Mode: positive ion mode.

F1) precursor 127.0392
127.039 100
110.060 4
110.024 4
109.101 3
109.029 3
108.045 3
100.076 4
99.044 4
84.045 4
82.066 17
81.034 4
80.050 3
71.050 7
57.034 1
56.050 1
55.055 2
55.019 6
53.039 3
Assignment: Ion formula C6H7O3+; adduct and structure open. Elutes at 2.5 min.

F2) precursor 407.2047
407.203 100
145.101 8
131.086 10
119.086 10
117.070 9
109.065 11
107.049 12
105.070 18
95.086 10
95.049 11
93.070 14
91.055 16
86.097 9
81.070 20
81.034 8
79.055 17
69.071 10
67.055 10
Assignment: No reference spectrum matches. No formula scored well. Low-mass fragments fit 145.101 C11H13+, 131.086 C10H11+, 119.086 C9H11+, 117.070 C9H9+, 107.049 C7H7O+, 105.070 C8H9+, 95.086 C7H11+, 95.049 C6H7O+, 93.070 C7H9+, 91.055 C7H7+, 86.097 C5H12N+, 81.070 C6H9+, 81.034 C5H5O+, 79.055 C6H7+, 69.071 C5H9+, 67.055 C5H7+. Often a marker: 91.055 (benzyl or tropylium), 86.097 (leucine or isoleucine immonium); isomers are possible. Elutes at 2.5 min.

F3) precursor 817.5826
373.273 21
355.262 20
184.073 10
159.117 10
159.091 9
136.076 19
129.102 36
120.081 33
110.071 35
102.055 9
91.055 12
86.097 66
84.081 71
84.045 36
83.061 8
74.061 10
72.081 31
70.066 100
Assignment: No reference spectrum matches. No formula scored well. Low-mass fragments fit 159.117 C12H15+, 159.091 C10H11N2+, 120.081 C8H10N+, 110.071 C5H8N3+, 102.055 C4H8NO2+, 91.055 C7H7+, 86.097 C5H12N+, 84.081 C5H10N+, 84.045 C4H6NO+, 83.061 C4H7N2+, 74.061 C3H8NO+, 72.081 C4H10N+, 70.066 C4H8N+. Often a marker: 120.081 (phenylalanine immonium), 110.071 (histidine immonium), 84.081 (lysine or pipecolate immonium); isomers are possible. Elutes at 2.7 min.

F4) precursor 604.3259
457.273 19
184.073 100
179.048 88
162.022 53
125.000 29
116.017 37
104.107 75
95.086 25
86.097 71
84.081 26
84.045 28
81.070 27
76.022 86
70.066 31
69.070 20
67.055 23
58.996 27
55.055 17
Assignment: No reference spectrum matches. No formula scored well. Low-mass fragments fit 104.107 C5H14NO+, 95.086 C7H11+, 86.097 C5H12N+, 84.081 C5H10N+, 84.045 C4H6NO+, 81.070 C6H9+, 70.066 C4H8N+, 69.070 C5H9+, 67.055 C5H7+, 55.055 C4H7+. Often a marker: 104.107 (choline), 84.081 (lysine or pipecolate immonium), 84.045 (glutamate or glutamine fragment); isomers are possible. Elutes at 2.7 min.

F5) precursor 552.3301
552.329 10 C26H51NO9P+ precursor
535.321 3
534.319 10 C26H49NO8P+ (H2O lost)
452.240 2
412.209 2
185.077 5
184.073 100 C5H15NO4P+
125.000 27 C2H6O4P+
105.111 4
104.107 76 C5H14NO+
98.984 4
87.100 2
86.097 49 C5H12N+
81.070 1
71.074 5
67.055 2
60.081 14 C3H10N+
56.050 1
Assignment: Tentatively the lipid LPC 18:2;O2 (C26H50NO9P, [M+H]+). Elutes at 2.6 min.

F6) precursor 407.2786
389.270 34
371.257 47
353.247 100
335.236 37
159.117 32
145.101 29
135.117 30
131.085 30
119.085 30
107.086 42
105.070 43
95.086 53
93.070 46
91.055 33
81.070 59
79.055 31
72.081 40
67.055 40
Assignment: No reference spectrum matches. No formula scored well. Mass differences fit H2O to 389.270, 3 H2O to 353.247. Low-mass fragments fit 159.117 C12H15+, 145.101 C11H13+, 135.117 C10H15+, 131.085 C10H11+, 119.085 C9H11+, 107.086 C8H11+, 105.070 C8H9+, 95.086 C7H11+, 93.070 C7H9+, 91.055 C7H7+, 81.070 C6H9+, 79.055 C6H7+, 72.081 C4H10N+, 67.055 C5H7+. Often a marker: 91.055 (benzyl or tropylium); isomers are possible. Elutes at 2.7 min.

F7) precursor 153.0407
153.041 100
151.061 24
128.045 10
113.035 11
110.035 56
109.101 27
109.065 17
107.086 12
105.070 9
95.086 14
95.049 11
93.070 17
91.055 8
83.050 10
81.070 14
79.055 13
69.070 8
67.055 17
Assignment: Ion formula probably C5H5N4O2+. This scan alone may not settle the call. Elutes at 2.6 min.

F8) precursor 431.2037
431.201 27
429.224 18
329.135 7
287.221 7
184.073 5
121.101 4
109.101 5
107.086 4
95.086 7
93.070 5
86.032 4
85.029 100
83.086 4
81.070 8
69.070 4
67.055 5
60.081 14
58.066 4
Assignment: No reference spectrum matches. No formula scored well. Low-mass fragments fit 95.086 C7H11+, 93.070 C7H9+, 85.029 C4H5O2+, 81.070 C6H9+, 67.055 C5H7+, 60.081 C3H10N+. Often a marker: 85.029 (the acylcarnitine marker); isomers are possible. Elutes at 2.6 min.

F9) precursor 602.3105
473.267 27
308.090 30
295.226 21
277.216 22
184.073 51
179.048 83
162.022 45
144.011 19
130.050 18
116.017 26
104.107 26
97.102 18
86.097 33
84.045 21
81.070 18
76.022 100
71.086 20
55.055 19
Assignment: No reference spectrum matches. No formula scored well. Mass differences fit C5H7NO3 to 473.267. Low-mass fragments fit 130.050 C5H8NO3+, 104.107 C5H14NO+, 97.102 C7H13+, 86.097 C5H12N+, 84.045 C4H6NO+, 81.070 C6H9+, 71.086 C5H11+, 55.055 C4H7+. Often a marker: 104.107 (choline), 84.045 (glutamate or glutamine fragment); isomers are possible. Elutes at 2.6 min.

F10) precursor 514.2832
496.272 25 C26H42NO6S+ (H2O lost)
478.261 42 C26H40NO5S+ (2 H2O lost)
462.266 17
460.250 30
353.246 21
335.236 46
184.073 18 C9H12O4+•
157.101 20 C12H13+
145.101 18 C11H13+
131.085 17 C10H11+
126.022 100 C2H8NO3S+
105.070 19 C8H9+
95.086 17 C7H11+
93.070 20 C7H9+
86.097 31 C5H12N+
81.070 25 C6H9+
72.081 19 C4H10N+
70.066 27 C4H8N+
Assignment: Ion C26H44NO7S+, likely [M+H]+ of C26H43NO7S; structure open. Elutes at 2.5 min.
Candidates for C26H43NO7S [M+H]+, with the chance of each: CC(CCC(=O)NCCS(=O)(=O)O)C1CCC2C3C(=O)C(O)C4CC(O)CCC4(C)C3CCC12C (in silico), p=0.06; 7-oxo-taurodeoxycholate, CC(CCC(=O)NCCS(=O)(=O)O)C1CCC2C3C(=O)CC4CC(O)CCC4(C)C3CC(O)C12C, p=0.06; something else, p=0.88

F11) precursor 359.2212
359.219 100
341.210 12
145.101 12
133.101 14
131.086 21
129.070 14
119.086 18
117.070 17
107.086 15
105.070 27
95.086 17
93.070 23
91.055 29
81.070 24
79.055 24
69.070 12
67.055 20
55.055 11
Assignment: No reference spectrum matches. No formula scored well. Low-mass fragments fit 145.101 C11H13+, 133.101 C10H13+, 131.086 C10H11+, 129.070 C10H9+, 119.086 C9H11+, 117.070 C9H9+, 107.086 C8H11+, 105.070 C8H9+, 95.086 C7H11+, 93.070 C7H9+, 91.055 C7H7+, 81.070 C6H9+, 79.055 C6H7+, 69.070 C5H9+, 67.055 C5H7+, 55.055 C4H7+. Often a marker: 91.055 (benzyl or tropylium); isomers are possible. Elutes at 2.7 min.

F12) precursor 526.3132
421.270 26 C21H42O6P+
342.307 20
341.304 100 C21H41O3+
184.073 63 C5H15NO4P+
155.010 33 C3H8O5P+
125.000 18 C2H6O4P+
106.050 38 C3H8NO3+
104.107 53 C5H14NO+
98.984 45 H4O4P+
95.086 19 C7H11+
88.040 89 C3H6NO2+
86.097 36 C5H12N+
85.102 13 C6H13+
81.070 17 C6H9+
71.086 26 C5H11+
67.055 18 C5H7+
60.045 15 C2H6NO+
57.071 35 C4H9+
Assignment: Tentatively the lipid LPS 18:0 (C24H48NO9P, [M+H]+). Elutes at 2.7 min.

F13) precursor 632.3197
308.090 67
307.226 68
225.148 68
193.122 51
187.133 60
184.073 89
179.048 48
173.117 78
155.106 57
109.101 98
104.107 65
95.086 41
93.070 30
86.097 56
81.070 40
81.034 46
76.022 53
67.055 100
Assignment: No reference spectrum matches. Candidate ion formulas, none certain: C37H46NO8+ 0.21. Low-mass fragments fit 109.101 C8H13+, 104.107 C5H14NO+, 95.086 C7H11+, 93.070 C7H9+, 86.097 C5H12N+, 81.070 C6H9+, 81.034 C5H5O+, 67.055 C5H7+. Often a marker: 104.107 (choline); isomers are possible. Elutes at 2.6 min.

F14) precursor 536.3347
519.327 7
518.324 26 C26H49NO7P+ (H2O lost)
500.313 3
185.077 5
184.073 100 C5H15NO4P+
148.004 4
125.000 26 C2H6O4P+
105.111 3
104.107 60 C5H14NO+
98.984 3
93.070 1
87.100 2
86.097 44 C5H12N+
81.070 2
79.055 1
71.073 4
67.055 2
60.081 12 C3H10N+
Assignment: Tentatively the lipid LPC 18:2;O (C26H50NO8P, [M+H]+). Elutes at 2.7 min.

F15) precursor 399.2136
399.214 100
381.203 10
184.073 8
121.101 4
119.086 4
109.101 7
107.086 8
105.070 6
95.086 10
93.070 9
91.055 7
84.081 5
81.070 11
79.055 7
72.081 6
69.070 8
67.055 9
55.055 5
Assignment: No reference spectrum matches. Candidate ion formulas, none certain: C19H31N2O7+ 0.27. Mass differences fit H2O to 381.203. Low-mass fragments fit 121.101 C9H13+, 119.086 C9H11+, 109.101 C8H13+, 107.086 C8H11+, 105.070 C8H9+, 95.086 C7H11+, 93.070 C7H9+, 91.055 C7H7+, 84.081 C5H10N+, 81.070 C6H9+, 79.055 C6H7+, 72.081 C4H10N+, 69.070 C5H9+, 67.055 C5H7+, 55.055 C4H7+. Often a marker: 91.055 (benzyl or tropylium), 84.081 (lysine or pipecolate immonium); isomers are possible. Elutes at 2.7 min.

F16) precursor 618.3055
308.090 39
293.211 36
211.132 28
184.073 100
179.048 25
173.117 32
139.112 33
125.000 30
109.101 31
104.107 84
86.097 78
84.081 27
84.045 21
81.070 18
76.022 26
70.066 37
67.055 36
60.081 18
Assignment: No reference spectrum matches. No formula scored well. Low-mass fragments fit 109.101 C8H13+, 104.107 C5H14NO+, 86.097 C5H12N+, 84.081 C5H10N+, 84.045 C4H6NO+, 81.070 C6H9+, 70.066 C4H8N+, 67.055 C5H7+, 60.081 C3H10N+. Often a marker: 104.107 (choline), 84.081 (lysine or pipecolate immonium), 84.045 (glutamate or glutamine fragment); isomers are possible. Elutes at 2.6 min.

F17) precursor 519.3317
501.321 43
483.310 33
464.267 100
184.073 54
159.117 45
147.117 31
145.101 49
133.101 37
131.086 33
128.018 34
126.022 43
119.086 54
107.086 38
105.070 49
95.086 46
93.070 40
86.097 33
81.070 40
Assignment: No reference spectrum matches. No formula scored well. Mass differences fit H2O to 501.321, 2 H2O to 483.310. Low-mass fragments fit 159.117 C12H15+, 147.117 C11H15+, 145.101 C11H13+, 133.101 C10H13+, 131.086 C10H11+, 119.086 C9H11+, 107.086 C8H11+, 105.070 C8H9+, 95.086 C7H11+, 93.070 C7H9+, 86.097 C5H12N+, 81.070 C6H9+. Elutes at 2.6 min.

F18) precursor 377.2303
377.230 100 C20H34NaO5+ precursor
359.221 7 C20H32NaO4+ (H2O lost)
357.269 16
235.060 7
131.085 9 C10H11+
129.070 6 C10H9+
119.086 8 C9H11+
117.070 8 C9H9+
109.101 7 C8H13+
107.086 8 C8H11+
105.070 13 C8H9+
95.086 9 C7H11+
93.070 13 C7H9+
91.055 13 C7H7+
81.070 16 C6H9+
79.055 11 C6H7+
69.070 7 C5H9+
67.055 12 C5H7+
Assignment: Ion C20H34NaO5+, likely [M+Na]+ of C20H34O5; structure open. Elutes at 2.7 min.

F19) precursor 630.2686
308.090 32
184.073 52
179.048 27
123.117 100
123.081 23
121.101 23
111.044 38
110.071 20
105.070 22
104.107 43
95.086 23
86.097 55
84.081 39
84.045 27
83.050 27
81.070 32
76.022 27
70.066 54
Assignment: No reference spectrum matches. No formula scored well. Low-mass fragments fit 123.117 C9H15+, 121.101 C9H13+, 110.071 C5H8N3+, 105.070 C8H9+, 104.107 C5H14NO+, 95.086 C7H11+, 86.097 C5H12N+, 84.081 C5H10N+, 84.045 C4H6NO+, 83.050 C5H7O+, 81.070 C6H9+, 70.066 C4H8N+. Often a marker: 110.071 (histidine immonium), 104.107 (choline), 84.081 (lysine or pipecolate immonium); isomers are possible. Elutes at 2.5 min.

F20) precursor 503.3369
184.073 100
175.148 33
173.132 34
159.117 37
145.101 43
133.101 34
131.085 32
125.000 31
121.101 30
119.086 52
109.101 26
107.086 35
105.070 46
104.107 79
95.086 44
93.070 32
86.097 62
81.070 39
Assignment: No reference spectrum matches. No formula scored well. Low-mass fragments fit 173.132 C13H17+, 159.117 C12H15+, 145.101 C11H13+, 133.101 C10H13+, 131.085 C10H11+, 121.101 C9H13+, 119.086 C9H11+, 109.101 C8H13+, 107.086 C8H11+, 105.070 C8H9+, 104.107 C5H14NO+, 95.086 C7H11+, 93.070 C7H9+, 86.097 C5H12N+, 81.070 C6H9+. Often a marker: 104.107 (choline); isomers are possible. Elutes at 2.6 min.

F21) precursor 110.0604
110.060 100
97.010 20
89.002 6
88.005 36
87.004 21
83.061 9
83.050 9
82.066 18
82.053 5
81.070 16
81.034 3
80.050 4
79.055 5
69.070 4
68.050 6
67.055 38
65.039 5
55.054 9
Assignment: Ion formula C6H8NO+; adduct and structure open. This scan alone may not settle the call. Elutes at 2.5 min.

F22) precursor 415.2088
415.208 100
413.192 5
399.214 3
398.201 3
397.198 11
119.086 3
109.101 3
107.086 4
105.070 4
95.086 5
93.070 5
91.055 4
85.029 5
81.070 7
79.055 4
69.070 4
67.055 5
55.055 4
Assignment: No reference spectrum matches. No formula scored well. Low-mass fragments fit 119.086 C9H11+, 109.101 C8H13+, 107.086 C8H11+, 105.070 C8H9+, 95.086 C7H11+, 93.070 C7H9+, 91.055 C7H7+, 85.029 C4H5O2+, 81.070 C6H9+, 79.055 C6H7+, 69.070 C5H9+, 67.055 C5H7+, 55.055 C4H7+. Often a marker: 91.055 (benzyl or tropylium); isomers are possible. Elutes at 2.6 min.

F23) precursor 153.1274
153.127 52 C10H17O+ precursor
128.045 16
113.964 18
113.035 17
110.035 100
109.101 76 C8H13+ (C2H4O lost)
109.065 22 C7H9O+ (C3H8 lost)
107.086 22 C8H11+ (C2H6O lost)
95.086 22 C7H11+ (C3H6O lost)
95.049 21 C6H7O+ (C4H10 lost)
93.070 31 C7H9+ (C3H8O lost)
91.055 13 C7H7+ (C3H10O lost)
83.050 18 C5H7O+ (C5H10 lost)
81.070 26 C6H9+ (C4H8O lost)
79.055 21 C6H7+ (C4H10O lost)
72.938 15
69.070 23 C5H9+ (C5H8O lost)
67.055 29 C5H7+ (C5H10O lost)
Assignment: Ion formula C10H17O+; adduct and structure open. Elutes at 2.6 min.

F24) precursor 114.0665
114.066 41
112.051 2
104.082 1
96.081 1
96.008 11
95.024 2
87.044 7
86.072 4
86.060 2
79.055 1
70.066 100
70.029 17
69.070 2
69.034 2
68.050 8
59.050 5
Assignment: Ion C4H8N3O+, likely [M+H]+ of C4H7N3O; structure open. Elutes at 2.5 min.

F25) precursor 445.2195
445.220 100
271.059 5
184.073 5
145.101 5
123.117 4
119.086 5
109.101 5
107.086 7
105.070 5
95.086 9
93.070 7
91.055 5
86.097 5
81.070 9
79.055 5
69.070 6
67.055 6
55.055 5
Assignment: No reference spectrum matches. No formula scored well. Low-mass fragments fit 145.101 C11H13+, 123.117 C9H15+, 119.086 C9H11+, 109.101 C8H13+, 107.086 C8H11+, 105.070 C8H9+, 95.086 C7H11+, 93.070 C7H9+, 91.055 C7H7+, 86.097 C5H12N+, 81.070 C6H9+, 79.055 C6H7+, 69.070 C5H9+, 67.055 C5H7+, 55.055 C4H7+. Often a marker: 91.055 (benzyl or tropylium); isomers are possible. Elutes at 2.6 min.

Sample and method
Source: Mus musculus
Mass spectrometer: Q Exactive Plus
Strain: C3H/HeJ
Time: 17 days after infection
Material: liver
Health: healthy
Method: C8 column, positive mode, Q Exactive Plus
Treatment: uninfected, no treatment
Project: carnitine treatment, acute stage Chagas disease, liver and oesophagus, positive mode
